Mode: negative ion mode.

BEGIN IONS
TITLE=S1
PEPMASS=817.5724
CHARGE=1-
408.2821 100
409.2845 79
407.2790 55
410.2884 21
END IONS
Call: Composition C48H79O10-; not identified further. What was isolated is the M+2 isotope of that ion. (p = 0.96). Elutes at 294 s. CE 30.

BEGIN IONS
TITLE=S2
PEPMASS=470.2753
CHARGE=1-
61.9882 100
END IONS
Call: Tentative composition C24H40NO8-. This scan alone may not settle the call. (p = 0.72). Elutes at 295 s. CE 30.

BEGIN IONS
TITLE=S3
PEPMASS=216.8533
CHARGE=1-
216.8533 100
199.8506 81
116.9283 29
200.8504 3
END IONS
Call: Reads as inorganic or metal-containing ion. (p = 0.80). Elutes at 291 s. CE 30.

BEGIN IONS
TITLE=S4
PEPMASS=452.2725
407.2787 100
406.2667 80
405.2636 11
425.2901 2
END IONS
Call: Composition C25H39O7-; not identified further. Likely class: Steroids and steroid derivatives. What was isolated is the M+1 isotope of that ion. (p = 0.98). Elutes at 290 s. CE 30.

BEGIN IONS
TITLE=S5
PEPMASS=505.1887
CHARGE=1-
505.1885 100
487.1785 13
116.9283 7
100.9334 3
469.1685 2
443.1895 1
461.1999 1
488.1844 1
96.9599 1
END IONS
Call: Mass differences fit H2O to 487.1785, 2 H2O to 469.1685. Elutes at 293 s. CE 30.

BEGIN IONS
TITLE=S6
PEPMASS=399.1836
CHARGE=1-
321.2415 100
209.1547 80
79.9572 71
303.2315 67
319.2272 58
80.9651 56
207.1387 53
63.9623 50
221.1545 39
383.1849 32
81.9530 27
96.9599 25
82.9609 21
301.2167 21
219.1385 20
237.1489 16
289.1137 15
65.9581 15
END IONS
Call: Composition C20H31O6S-; not identified further. This scan alone may not settle the call. (p = 0.97). Elutes at 295 s. CE 30.
Peak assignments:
319.2272 C20H31O3- (SO3 lost)
303.2315 C20H31O2- (O4S lost)
301.2167 C20H29O2- (H2O4S lost)
237.1489 C14H21O3- (C6H10O3S lost)
221.1545 C14H21O2- (C6H10O4S lost)
219.1385 C14H19O2- (C6H12O4S lost)
209.1547 C13H21O2- (C7H10O4S lost)
207.1387 C13H19O2- (C7H12O4S lost)
96.9599 HO4S-
80.9651 HO3S-

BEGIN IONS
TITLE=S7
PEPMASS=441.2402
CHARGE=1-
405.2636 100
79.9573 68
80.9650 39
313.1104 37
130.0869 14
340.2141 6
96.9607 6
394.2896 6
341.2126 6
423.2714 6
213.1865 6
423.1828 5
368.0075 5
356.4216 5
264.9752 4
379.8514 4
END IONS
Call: Tentative composition C24H38ClO5-. This scan alone may not settle the call. Elutes at 292 s. CE 30.

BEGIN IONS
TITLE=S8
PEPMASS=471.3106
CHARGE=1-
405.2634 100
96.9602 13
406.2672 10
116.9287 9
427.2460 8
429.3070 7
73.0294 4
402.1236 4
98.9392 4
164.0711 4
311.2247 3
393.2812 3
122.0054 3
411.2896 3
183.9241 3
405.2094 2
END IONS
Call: Tentative composition C29H43O5-. (p = 0.58). Elutes at 288 s. CE 30.
Peak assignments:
405.2634 C24H37O5- (C5H6 lost)
73.0294 C3H5O2-

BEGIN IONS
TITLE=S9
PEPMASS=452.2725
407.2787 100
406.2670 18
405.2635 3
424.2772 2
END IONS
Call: Composition C25H39O7-; not identified further. Likely class: Steroids and steroid derivatives. What was isolated is the M+1 isotope of that ion. (p = 0.98). Elutes at 294 s. CE 30.

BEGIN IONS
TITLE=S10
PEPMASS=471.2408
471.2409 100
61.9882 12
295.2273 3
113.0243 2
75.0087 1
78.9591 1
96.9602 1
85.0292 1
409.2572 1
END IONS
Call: Composition C24H39O7S-; not identified further. This scan alone may not settle the call. Elutes at 295 s. CE 30.

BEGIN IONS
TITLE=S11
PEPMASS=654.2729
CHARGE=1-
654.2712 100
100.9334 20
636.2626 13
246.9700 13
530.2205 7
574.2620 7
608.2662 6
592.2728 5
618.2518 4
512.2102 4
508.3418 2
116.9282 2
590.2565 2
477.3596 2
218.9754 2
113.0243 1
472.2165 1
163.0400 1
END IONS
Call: Mass differences fit H2O to 636.2626, 2 H2O to 618.2518. Small ions: 113.0243 C5H5O3-. Elutes at 288 s. CE 30.

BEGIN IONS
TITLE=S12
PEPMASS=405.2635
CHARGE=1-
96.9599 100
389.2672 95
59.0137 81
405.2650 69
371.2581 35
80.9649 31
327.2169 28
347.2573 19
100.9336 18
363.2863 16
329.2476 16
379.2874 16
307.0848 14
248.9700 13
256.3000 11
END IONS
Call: Tentative composition C24H37O5-. This scan alone may not settle the call. Elutes at 288 s. CE 30.

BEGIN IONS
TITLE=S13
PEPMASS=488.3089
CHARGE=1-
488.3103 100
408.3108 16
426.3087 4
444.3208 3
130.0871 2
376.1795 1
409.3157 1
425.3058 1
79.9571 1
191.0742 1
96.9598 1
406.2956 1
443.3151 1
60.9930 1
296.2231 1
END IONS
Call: Composition C29H43O6-; not identified further. What was isolated is the M+1 isotope of that ion. Elutes at 289 s. CE 30.

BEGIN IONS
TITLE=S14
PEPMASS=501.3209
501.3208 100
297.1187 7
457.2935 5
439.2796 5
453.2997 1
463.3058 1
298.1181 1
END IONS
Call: Composition C30H45O6-; not identified further. Elutes at 288 s. CE 30.

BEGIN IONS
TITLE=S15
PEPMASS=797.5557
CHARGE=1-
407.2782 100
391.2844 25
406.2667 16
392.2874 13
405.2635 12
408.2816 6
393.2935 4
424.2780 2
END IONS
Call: Likely formula C48H78O9 ([M-H]-, ion C48H77O9-). Elutes at 293 s. CE 30.

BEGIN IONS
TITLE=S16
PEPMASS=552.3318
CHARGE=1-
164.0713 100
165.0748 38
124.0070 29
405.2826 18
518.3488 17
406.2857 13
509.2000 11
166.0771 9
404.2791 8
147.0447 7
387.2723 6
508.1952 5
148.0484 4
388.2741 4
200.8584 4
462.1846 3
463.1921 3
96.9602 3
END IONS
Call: Tentative composition C33H46NO6-. Elutes at 292 s. CE 30.

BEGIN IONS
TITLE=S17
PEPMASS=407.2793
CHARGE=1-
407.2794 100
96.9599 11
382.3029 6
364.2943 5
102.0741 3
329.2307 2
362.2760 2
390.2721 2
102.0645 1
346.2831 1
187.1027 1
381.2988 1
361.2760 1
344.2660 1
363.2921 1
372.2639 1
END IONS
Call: Tentative composition C24H39O5-. Elutes at 293 s. CE 30.

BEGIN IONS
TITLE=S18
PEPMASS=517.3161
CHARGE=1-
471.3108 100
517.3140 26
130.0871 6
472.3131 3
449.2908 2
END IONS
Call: Tentative composition C30H45O7-. (p = 0.78). Elutes at 288 s. CE 30.
Peak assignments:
517.3140 C30H45O7- (precursor)
471.3108 C29H43O5- (CH2O2 lost)

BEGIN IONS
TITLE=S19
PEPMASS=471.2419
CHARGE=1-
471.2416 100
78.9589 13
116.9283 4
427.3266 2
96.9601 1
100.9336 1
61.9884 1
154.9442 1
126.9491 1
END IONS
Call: Composition C24H39O7S-; not identified further. This scan alone may not settle the call. Elutes at 292 s. CE 30.

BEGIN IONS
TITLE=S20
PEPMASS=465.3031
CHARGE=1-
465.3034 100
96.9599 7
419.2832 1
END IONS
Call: Likely cholesterol sulfate, CC(C)CCCC(C)C1CCC2C3CC=C4CC(OS(=O)(=O)O)CCC4(C)C3CCC12C or a close isomer (C27H46O4S, [M-H]-). Likely class: Steroids and steroid derivatives. This scan alone may not settle the call. (p = 0.75). Elutes at 289 s. CE 30.
Peak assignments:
465.3034 C27H45O4S- (precursor)
96.9599 HO4S-
Chance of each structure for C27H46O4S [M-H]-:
0.45 cholesterol sulfate, CC(C)CCCC(C)C1CCC2C3CC=C4CC(OS(=O)(=O)O)CCC4(C)C3CCC12C
0.10 CC(CCC(C)(C)C)C1CCC2C3CC=C4CC(OS(=O)(=O)O)CCC4(C)C3CCC12C
0.03 CC(C)CCCC(C)C1CC2C3CC=C4CC(OS(=O)(=O)O)CCC4(C)C3CCC2(C)C1
0.42 something else

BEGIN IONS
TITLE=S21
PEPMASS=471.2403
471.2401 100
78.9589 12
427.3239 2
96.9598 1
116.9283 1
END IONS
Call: Composition C24H39O7S-; not identified further. This scan alone may not settle the call. The spectrum may be mixed. Elutes at 290 s. CE 30.

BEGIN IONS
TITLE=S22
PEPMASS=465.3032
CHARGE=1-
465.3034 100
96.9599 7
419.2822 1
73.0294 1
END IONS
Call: Tentatively cholesterol sulfate, CC(C)CCCC(C)C1CCC2C3CC=C4CC(OS(=O)(=O)O)CCC4(C)C3CCC12C or a related isomer (C27H46O4S, [M-H]-). Likely class: Steroids and steroid derivatives. (p = 0.52). Elutes at 293 s. CE 30.
Peak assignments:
465.3034 C27H45O4S- (precursor)
96.9599 HO4S-
73.0294 C3H5O2-
Chance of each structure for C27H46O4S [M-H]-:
0.41 cholesterol sulfate, CC(C)CCCC(C)C1CCC2C3CC=C4CC(OS(=O)(=O)O)CCC4(C)C3CCC12C
0.10 CC(C)CCCC(C)C1CCC2C3CC=C4C(OS(=O)(=O)O)CCCC4(C)C3CCC12C
0.07 CC(CCC(C)(C)C)C1CCC2C3CC=C4CC(OS(=O)(=O)O)CCC4(C)C3CCC12C
0.05 CC(C)CCCC(C)C1CC2C3CC=C4CC(OS(=O)(=O)O)CCC4(C)C3CCC2(C)C1
0.37 something else

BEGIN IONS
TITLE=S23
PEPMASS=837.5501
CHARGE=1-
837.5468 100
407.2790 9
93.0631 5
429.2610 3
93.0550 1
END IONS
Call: Tentative composition C48H78NaO10-. This ion alone may not settle the call. (p = 0.83). Elutes at 295 s. CE 30.
Peak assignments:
837.5468 C48H78NaO10- (precursor)
429.2610 C24H38NaO5-
407.2790 C24H39O5-
93.0550 C3H9O3-

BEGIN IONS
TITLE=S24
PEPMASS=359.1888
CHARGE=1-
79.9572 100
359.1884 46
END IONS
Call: Tentative composition C18H31O5S-. (p = 0.67). Elutes at 289 s. CE 30.
Chance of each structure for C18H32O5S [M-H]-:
0.18 12-sulfooctadeca-9,12-dienoic acid, CCCCCC=C(CC=CCCCCCCCC(=O)O)S(=O)(=O)O
0.05 2-sulfooctadeca-9,12-dienoic acid, CCCCCC=CCC=CCCCCCCC(C(=O)O)S(=O)(=O)O
0.77 something else

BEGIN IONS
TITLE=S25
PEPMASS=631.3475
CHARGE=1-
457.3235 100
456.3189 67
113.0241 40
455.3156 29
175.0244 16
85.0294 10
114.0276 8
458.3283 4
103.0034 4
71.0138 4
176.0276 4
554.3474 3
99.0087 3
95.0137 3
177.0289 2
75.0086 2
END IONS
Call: Likely formula C35H52O10 ([M-H]-, ion C35H51O10-). Much of the strong signal is not assigned to this ion. Elutes at 291 s. CE 30.

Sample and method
Sample origin: Mus musculus
Mass spectrometer: Thermo Orbitrap Exploris 120
Time: 8 weeks
Extract: 80% methanol-water
Material: ileal contents
Treatment: sodium fluoride (gavage)
Strain: C57BL/6J
Dose: 24 mg/kg
Dataset: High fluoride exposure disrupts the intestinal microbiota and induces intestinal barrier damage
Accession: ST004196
